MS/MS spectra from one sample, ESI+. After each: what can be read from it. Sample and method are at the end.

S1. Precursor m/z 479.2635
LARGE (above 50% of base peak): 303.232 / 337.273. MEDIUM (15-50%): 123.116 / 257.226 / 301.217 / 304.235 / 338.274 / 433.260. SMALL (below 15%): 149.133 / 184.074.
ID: Ion formula probably C26H39O8+. It comes off at 7.0 min.
Fragment ions: 149.133 C11H17+ | 184.074 C9H12O4+• | 257.226 C19H29+ | 301.217 C20H29O2+ (loss of C6H10O6) | 303.232 C20H31O2+ (loss of C6H8O6) | 433.260 C25H37O6+ (loss of CH2O2)

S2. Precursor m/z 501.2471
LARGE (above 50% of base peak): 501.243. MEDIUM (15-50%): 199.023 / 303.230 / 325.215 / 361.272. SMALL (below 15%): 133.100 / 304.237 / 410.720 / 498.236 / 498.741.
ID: Ion formula probably C26H38NaO8+. A better scan would help confirm this. It comes off at 7.0 min.

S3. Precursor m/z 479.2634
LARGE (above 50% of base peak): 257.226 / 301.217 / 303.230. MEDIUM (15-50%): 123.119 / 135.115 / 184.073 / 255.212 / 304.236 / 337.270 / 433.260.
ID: Mass differences fit C6H8O6 to 303.230. Formula: undetermined. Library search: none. It comes off at 7.0 min.

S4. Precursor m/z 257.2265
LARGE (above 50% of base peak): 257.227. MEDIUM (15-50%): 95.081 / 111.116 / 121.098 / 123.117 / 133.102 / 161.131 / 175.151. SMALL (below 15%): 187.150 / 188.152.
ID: Ion formula probably C19H29+. It comes off at 7.0 min.

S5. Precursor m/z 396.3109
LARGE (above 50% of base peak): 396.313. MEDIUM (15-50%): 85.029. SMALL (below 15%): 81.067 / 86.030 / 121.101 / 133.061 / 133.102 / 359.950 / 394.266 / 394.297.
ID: Ion formula C23H42NO4+; adduct and structure open. It comes off at 7.0 min.

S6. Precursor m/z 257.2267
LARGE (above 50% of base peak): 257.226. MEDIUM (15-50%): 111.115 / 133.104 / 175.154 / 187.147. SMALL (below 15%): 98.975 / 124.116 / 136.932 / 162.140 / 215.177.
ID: Ion formula probably C19H29+. It comes off at 7.0 min.

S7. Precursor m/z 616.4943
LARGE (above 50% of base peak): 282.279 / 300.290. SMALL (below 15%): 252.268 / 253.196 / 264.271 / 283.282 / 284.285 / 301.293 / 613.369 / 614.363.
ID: Likely formula C38H65NO5 ([M+H]+, ion C38H66NO5+). It comes off at 6.9 min.
Fragment ions: 252.268 C17H34N+ | 253.196 C19H25+ | 282.279 C18H36NO+ | 300.290 C18H38NO2+

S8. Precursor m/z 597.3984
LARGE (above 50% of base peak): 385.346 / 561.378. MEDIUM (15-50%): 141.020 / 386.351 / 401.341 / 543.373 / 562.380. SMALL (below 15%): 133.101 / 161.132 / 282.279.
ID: Ion formula probably C33H57O9+. A better scan would help confirm this. It comes off at 6.9 min.
Fragment ions: 133.101 C10H13+ | 161.132 C12H17+ | 385.346 C27H45O+ | 401.341 C27H45O2+ (loss of C6H12O7) | 561.378 C33H53O7+ (loss of 2 H2O)

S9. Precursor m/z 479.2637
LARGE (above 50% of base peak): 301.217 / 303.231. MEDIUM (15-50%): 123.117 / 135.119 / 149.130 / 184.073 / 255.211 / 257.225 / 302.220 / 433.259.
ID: Ion formula probably C26H39O8+. It comes off at 6.9 min.
Fragment ions: 123.117 C9H15+ | 184.073 C9H12O4+• | 255.211 C19H27+ | 257.225 C19H29+ | 301.217 C20H29O2+ (loss of C6H10O6) | 303.231 C20H31O2+ (loss of C6H8O6) | 433.259 C25H37O6+ (loss of CH2O2)

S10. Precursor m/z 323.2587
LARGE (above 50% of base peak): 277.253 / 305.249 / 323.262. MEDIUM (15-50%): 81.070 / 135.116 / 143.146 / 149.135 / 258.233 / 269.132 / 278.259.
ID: Mass differences fit H2O to 305.249, CH2O2 to 277.253. Fragments with one fitting formula: 135.116 C10H15+, 81.070 C6H9+. Formula: undetermined. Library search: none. It comes off at 7.0 min.

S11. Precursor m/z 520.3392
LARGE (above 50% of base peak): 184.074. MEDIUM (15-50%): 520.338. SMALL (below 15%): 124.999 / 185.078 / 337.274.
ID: Likely formula C26H50NO7P ([M+H]+, ion C26H51NO7P+). It comes off at 7.0 min.
Fragment ions: 124.999 C2H6O4P+ | 184.074 C5H15NO4P+ | 520.338 C26H51NO7P+ (precursor)

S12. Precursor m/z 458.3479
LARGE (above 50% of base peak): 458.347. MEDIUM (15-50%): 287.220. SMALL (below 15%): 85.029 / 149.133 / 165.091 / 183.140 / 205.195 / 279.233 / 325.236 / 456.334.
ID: Ion formula probably C25H48NO6+. A better scan would help confirm this. It comes off at 6.9 min.
Fragment ions: 85.029 C4H5O2+ | 149.133 C11H17+ | 165.091 C10H13O2+ | 205.195 C15H25+ | 279.233 C18H31O2+ (loss of C7H17NO4) | 287.220 C16H31O4+ (loss of C9H17NO2) | 325.236 C19H33O4+ (loss of C6H15NO2) | 458.347 C25H48NO6+ (precursor)

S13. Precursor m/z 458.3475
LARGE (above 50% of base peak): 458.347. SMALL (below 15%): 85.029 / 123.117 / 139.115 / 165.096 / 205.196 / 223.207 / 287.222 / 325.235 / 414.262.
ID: Ion formula probably C25H48NO6+. It comes off at 6.9 min.

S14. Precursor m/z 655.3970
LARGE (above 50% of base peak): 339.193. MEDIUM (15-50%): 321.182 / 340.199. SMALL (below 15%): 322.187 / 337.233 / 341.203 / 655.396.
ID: Ion formula probably C40H56NaO6+. It comes off at 6.9 min.
Fragment ions: 321.182 C20H26NaO2+ | 339.193 C20H28NaO3+ | 655.396 C40H56NaO6+ (precursor)

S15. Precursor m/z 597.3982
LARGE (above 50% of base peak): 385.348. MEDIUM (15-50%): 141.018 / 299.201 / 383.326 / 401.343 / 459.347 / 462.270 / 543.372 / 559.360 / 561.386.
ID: Ion formula probably C33H57O9+. It comes off at 7.0 min.

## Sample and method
Source: Mus musculus
MS platform: maXis
Preparation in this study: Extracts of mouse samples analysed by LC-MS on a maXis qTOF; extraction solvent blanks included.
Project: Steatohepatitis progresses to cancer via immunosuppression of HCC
